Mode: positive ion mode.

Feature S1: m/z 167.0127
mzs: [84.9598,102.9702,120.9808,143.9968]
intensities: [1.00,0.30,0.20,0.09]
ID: Reads as inorganic or metal-containing ion. Confidence 0.80. It comes off at 3.9 min.

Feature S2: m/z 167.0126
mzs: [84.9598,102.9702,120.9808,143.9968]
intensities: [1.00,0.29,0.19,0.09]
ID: Reads as inorganic or metal-containing ion. Confidence 0.80. It comes off at 3.8 min.

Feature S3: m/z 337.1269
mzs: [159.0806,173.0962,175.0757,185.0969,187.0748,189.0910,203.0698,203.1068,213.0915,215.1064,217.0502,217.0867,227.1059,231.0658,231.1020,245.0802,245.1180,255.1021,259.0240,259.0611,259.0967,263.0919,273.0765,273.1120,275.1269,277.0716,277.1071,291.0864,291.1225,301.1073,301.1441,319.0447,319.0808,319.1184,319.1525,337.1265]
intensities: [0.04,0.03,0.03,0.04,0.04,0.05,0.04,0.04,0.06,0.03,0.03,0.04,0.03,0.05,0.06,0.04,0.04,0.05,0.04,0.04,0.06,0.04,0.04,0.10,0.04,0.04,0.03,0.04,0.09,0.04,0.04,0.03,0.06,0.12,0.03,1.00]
ann: ["C11H11O+","C12H13O+","C11H11O2+","C13H13O+","C12H11O2+","C12H13O2+","C12H11O3+","C13H15O2+","C14H13O2+","C14H15O2+","C12H9O4+","C13H13O3+","C15H15O2+","C13H11O4+","C14H15O3+","C14H13O4+ (loss of C3H8O3)","C15H17O3+ (loss of C2H4O4)","C16H15O3+ (loss of CH6O4)",null,"C14H11O5+ (loss of C3H10O2)","C15H15O4+ (loss of C2H6O3)","C14H15O5+ (loss of C3H6O2)","C15H13O5+ (loss of C2H8O2)","C16H17O4+ (loss of CH2O2 + H2O)","C16H19O4+ (loss of CH2O3)","C14H13O6+ (loss of C3H8O)","C15H17O5+ (loss of C2H4O2)","C15H15O6+ (loss of C2H6O)","C16H19O5+ (loss of CH2O2)","C17H17O5+ (loss of 2 H2O)",null,null,null,"C17H19O6+ (loss of H2O)",null,"precursor"]
ID: Ion formula probably C17H21O7+. A better scan would help confirm this. Confidence 0.73. It comes off at 3.9 min.

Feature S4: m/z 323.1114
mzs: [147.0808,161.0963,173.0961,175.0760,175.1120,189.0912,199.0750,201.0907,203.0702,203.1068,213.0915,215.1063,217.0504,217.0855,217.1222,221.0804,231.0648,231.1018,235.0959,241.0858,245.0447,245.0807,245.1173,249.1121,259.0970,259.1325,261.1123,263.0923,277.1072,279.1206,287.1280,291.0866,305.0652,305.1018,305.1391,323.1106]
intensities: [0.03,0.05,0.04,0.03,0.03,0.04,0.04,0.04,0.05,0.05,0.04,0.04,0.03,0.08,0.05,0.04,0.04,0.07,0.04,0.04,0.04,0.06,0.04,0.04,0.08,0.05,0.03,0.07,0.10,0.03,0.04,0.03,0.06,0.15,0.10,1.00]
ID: Precursor loses H2O to 305.1018, CO2 to 279.1206, CH2O2 to 277.1072, C2H2O3 to 249.1121. It comes off at 3.9 min.

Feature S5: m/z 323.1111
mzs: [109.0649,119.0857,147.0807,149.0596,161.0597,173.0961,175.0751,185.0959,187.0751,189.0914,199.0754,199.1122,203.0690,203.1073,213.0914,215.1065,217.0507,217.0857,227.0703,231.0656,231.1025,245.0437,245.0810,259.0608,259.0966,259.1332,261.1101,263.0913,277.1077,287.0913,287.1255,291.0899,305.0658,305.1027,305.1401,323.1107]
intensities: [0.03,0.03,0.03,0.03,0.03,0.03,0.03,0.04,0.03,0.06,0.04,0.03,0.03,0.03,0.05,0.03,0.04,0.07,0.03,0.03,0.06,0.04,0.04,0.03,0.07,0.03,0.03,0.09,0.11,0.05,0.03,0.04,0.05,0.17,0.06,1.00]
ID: Precursor loses 2 H2O to 287.0913. Fragments with one fitting formula: 119.0857 C9H11+, 109.0649 C7H9O+. It comes off at 3.8 min.

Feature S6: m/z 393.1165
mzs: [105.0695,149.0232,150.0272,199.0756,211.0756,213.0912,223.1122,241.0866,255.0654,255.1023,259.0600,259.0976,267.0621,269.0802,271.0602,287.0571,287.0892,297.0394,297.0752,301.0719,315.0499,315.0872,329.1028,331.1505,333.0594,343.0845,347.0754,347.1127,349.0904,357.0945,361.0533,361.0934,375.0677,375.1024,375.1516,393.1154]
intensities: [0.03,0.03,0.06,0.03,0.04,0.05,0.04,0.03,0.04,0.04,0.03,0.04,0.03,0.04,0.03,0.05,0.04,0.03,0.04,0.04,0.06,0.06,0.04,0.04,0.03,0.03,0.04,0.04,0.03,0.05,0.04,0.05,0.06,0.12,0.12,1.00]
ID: Precursor loses 2 H2O to 357.0945, C2H6O to 347.0754. Fragments with one fitting formula: 105.0695 C8H9+. It comes off at 4.0 min.

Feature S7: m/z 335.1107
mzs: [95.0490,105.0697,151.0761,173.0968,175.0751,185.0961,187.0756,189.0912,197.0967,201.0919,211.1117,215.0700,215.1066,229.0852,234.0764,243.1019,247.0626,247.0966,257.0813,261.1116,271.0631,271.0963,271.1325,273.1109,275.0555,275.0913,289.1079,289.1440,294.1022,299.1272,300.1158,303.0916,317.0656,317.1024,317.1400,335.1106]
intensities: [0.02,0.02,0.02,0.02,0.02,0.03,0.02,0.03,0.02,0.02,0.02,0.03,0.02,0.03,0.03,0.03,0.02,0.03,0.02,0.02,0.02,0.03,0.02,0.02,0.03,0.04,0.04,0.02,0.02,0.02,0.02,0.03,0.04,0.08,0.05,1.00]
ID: Fragments with one fitting formula: 105.0697 C8H9+, 95.0490 C6H7O+. It comes off at 3.8 min.

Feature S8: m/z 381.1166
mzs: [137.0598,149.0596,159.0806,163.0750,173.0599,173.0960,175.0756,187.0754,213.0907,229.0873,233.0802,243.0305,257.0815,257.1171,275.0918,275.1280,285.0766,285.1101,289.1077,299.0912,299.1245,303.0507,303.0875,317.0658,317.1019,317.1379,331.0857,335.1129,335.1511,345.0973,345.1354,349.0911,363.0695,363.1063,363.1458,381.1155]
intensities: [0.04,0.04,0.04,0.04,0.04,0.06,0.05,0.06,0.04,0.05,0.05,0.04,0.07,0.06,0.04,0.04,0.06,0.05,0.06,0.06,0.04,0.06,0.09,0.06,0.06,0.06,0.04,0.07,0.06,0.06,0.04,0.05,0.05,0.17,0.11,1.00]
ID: Precursor loses H2O to 363.1063, CH4O to 349.0911. It comes off at 3.9 min.

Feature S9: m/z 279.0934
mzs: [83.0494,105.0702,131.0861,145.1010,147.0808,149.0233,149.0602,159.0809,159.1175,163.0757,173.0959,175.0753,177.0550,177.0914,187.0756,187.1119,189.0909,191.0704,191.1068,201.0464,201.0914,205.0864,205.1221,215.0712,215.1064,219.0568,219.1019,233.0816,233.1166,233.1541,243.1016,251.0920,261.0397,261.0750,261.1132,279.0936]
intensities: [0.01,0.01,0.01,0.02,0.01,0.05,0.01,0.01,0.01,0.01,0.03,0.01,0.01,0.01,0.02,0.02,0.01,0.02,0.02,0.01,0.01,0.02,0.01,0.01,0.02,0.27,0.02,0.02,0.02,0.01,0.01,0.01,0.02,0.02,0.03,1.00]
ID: Ion formula probably C18H16OP+. A better scan would help confirm this. It comes off at 3.9 min.

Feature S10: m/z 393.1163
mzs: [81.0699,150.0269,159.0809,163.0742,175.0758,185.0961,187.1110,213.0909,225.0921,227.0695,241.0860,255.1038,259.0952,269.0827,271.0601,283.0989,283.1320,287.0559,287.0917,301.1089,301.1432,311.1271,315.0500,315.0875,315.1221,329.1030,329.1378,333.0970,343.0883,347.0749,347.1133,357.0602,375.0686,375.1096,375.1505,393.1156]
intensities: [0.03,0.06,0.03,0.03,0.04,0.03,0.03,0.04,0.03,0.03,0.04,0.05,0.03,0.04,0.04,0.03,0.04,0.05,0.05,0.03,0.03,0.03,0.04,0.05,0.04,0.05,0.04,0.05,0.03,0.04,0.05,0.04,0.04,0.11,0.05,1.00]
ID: Ion formula probably C17H22NaO9+. This ion alone may not settle the call. It comes off at 3.8 min.

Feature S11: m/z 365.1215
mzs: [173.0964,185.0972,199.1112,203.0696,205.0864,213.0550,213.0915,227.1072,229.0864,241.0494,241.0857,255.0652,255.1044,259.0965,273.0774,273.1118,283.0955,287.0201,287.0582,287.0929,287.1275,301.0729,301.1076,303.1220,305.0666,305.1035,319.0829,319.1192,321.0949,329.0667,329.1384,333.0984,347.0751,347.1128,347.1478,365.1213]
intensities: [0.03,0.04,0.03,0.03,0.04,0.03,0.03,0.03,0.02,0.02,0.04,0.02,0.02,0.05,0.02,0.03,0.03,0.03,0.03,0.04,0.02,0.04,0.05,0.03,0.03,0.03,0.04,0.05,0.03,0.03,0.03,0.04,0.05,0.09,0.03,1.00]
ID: Precursor loses C6H10O5 to 203.0696. It comes off at 3.9 min.

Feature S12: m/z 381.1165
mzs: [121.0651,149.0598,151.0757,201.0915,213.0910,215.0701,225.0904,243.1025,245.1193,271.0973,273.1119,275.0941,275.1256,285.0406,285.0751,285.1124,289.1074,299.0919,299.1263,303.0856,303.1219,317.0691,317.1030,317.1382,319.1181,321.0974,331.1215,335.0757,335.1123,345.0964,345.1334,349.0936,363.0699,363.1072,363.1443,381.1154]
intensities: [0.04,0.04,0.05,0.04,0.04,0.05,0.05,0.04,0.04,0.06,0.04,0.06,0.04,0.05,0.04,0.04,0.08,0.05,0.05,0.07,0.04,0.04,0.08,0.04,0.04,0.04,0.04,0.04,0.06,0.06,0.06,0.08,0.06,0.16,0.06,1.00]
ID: Precursor loses H2O to 363.1072, 2 H2O to 345.0964, CH2O2 to 335.1123, C2H6O to 335.0757. Fragments with one fitting formula: 151.0757 C9H11O2+, 121.0651 C8H9O+. It comes off at 3.8 min.

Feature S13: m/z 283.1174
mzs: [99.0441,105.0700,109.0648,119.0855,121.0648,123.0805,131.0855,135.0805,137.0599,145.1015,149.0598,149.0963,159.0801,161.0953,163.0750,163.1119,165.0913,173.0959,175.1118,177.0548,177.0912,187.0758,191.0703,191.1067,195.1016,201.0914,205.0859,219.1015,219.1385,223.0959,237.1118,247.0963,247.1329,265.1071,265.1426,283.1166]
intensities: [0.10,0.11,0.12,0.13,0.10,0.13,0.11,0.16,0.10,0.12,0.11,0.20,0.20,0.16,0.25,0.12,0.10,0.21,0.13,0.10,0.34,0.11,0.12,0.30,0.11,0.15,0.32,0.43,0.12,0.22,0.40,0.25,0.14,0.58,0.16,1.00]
ann: ["C5H7O2+","C8H9+","C7H9O+","C9H11+","C8H9O+","C8H11O+","C10H11+","C9H11O+","C8H9O2+","C11H13+","C9H9O2+","C10H13O+","C11H11O+","C11H13O+","C10H11O2+","C11H15O+","C10H13O2+","C12H13O+","C12H15O+","C10H9O3+","C11H13O2+","C12H11O2+ (loss of C2H8O4)","C11H11O3+ (loss of C3H8O3)","C12H15O2+ (loss of C2H4O4)","C11H15O3+ (loss of C3H4O3)","C13H13O2+ (loss of CH6O4)","C12H13O3+ (loss of C2H6O3)","C13H15O3+ (loss of CH2O2 + H2O)",null,"C12H15O4+ (loss of C2H4O2)","C13H17O4+ (loss of CH2O2)","C14H15O4+ (loss of 2 H2O)",null,"C14H17O5+ (loss of H2O)",null,"precursor"]
ID: [M+H]+ of C14H18O6; a weak lead is CC1CCC2C(=O)C(=O)OC3OC4(C)CCC1C32OO4 or something close to it. Confidence 0.51. It comes off at 3.9 min.
Candidates for C14H18O6 [M+H]+, with the chance of each: CC1CCC2C(=O)C(=O)OC3OC4(C)CCC1C32OO4 21% | other 79%

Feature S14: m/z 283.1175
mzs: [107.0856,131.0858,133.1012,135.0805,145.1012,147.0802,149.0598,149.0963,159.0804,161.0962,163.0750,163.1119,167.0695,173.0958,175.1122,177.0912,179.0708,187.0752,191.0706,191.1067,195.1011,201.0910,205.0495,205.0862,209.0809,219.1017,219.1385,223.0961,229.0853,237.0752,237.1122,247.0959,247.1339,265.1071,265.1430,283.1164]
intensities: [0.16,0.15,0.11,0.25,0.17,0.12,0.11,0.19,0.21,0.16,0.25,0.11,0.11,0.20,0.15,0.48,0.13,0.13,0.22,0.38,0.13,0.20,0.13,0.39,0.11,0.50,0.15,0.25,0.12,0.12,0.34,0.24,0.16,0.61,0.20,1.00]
ann: ["C8H11+","C10H11+","C10H13+","C9H11O+","C11H13+","C10H11O+","C9H9O2+","C10H13O+","C11H11O+","C11H13O+","C10H11O2+","C11H15O+","C9H11O3+","C12H13O+","C12H15O+","C11H13O2+","C10H11O3+","C12H11O2+ (loss of C2H8O4)","C11H11O3+ (loss of C3H8O3)","C12H15O2+ (loss of C2H4O4)","C11H15O3+ (loss of C3H4O3)","C13H13O2+ (loss of CH6O4)","C11H9O4+ (loss of C3H10O2)","C12H13O3+ (loss of C2H6O3)","C11H13O4+ (loss of C3H6O2)","C13H15O3+ (loss of CH2O2 + H2O)",null,"C12H15O4+ (loss of C2H4O2)","C14H13O3+ (loss of 3 H2O)","C12H13O5+ (loss of C2H6O)","C13H17O4+ (loss of CH2O2)","C14H15O4+ (loss of 2 H2O)",null,"C14H17O5+ (loss of H2O)",null,"precursor"]
ID: [M+H]+ of C14H18O6; a weak lead is CC1CCC2C(=O)C(=O)OC3OC4(C)CCC1C32OO4 or something close to it. Confidence 0.51. It comes off at 3.8 min.
Candidates for C14H18O6 [M+H]+, with the chance of each: CC1CCC2C(=O)C(=O)OC3OC4(C)CCC1C32OO4 21% | other 79%

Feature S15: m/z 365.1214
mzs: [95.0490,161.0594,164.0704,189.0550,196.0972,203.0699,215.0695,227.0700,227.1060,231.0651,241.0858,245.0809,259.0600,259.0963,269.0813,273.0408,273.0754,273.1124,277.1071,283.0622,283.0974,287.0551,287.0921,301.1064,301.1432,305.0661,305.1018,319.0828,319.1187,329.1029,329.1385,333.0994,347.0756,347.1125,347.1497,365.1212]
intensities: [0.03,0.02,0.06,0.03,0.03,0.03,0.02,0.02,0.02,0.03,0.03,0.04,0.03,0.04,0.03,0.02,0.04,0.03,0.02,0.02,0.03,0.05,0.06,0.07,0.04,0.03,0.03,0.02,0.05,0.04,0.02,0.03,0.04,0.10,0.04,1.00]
ann: ["C6H7O+","C10H9O2+",null,"C11H9O3+",null,"C12H11O3+","C13H11O3+","C14H11O3+","C15H15O2+","C13H11O4+","C15H13O3+","C14H13O4+","C14H11O5+","C15H15O4+","C16H13O4+ (loss of C2H8O4)",null,"C15H13O5+ (loss of C3H8O3)","C16H17O4+ (loss of C2H4O4)","C15H17O5+ (loss of C3H4O3)",null,"C17H15O4+ (loss of CH6O4)","C15H11O6+ (loss of C3H10O2)","C16H15O5+ (loss of C2H6O3)","C17H17O5+ (loss of CH2O2 + H2O)",null,"C15H13O7+ (loss of C3H8O)","C16H17O6+ (loss of C2H4O2)",null,"C17H19O6+ (loss of CH2O2)","C18H17O6+ (loss of 2 H2O)",null,null,null,"C18H19O7+ (loss of H2O)",null,"precursor"]
ID: Ion formula probably C18H21O8+. A better scan would help confirm this. Confidence 0.65. It comes off at 4.0 min.

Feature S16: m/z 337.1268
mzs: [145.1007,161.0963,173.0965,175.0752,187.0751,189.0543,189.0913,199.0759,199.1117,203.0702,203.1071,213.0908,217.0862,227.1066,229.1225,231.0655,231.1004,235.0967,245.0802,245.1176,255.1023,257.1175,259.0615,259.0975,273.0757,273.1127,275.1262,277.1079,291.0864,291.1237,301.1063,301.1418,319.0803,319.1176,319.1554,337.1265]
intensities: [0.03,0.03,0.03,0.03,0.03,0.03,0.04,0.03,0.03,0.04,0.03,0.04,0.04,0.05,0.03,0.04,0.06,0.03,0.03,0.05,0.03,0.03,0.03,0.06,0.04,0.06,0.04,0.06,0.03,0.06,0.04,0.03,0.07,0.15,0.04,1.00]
ann: ["C11H13+","C11H13O+","C12H13O+","C11H11O2+","C12H11O2+","C11H9O3+","C12H13O2+","C13H11O2+","C14H15O+","C12H11O3+","C13H15O2+","C14H13O2+","C13H13O3+","C15H15O2+","C15H17O2+","C13H11O4+",null,"C13H15O4+","C14H13O4+ (loss of C3H8O3)","C15H17O3+ (loss of C2H4O4)","C16H15O3+ (loss of CH6O4)","C16H17O3+ (loss of CH4O4)",null,"C15H15O4+ (loss of C2H6O3)","C15H13O5+ (loss of C2H8O2)","C16H17O4+ (loss of CH2O2 + H2O)",null,"C15H17O5+ (loss of C2H4O2)","C15H15O6+ (loss of C2H6O)","C16H19O5+ (loss of CH2O2)","C17H17O5+ (loss of 2 H2O)",null,null,"C17H19O6+ (loss of H2O)",null,"precursor"]
ID: Ion C17H21O7+, likely [M+H]+ of C17H20O7; structure open. Confidence 0.79. It comes off at 4.0 min.

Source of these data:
Source given for the study: environmental samples
Mass spectrometer: Q Exactive
Extract: solid phase extraction (PPL), methanol
Material: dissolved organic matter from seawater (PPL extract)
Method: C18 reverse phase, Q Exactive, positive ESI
Dataset: Lab ETNP 2017 and 2018
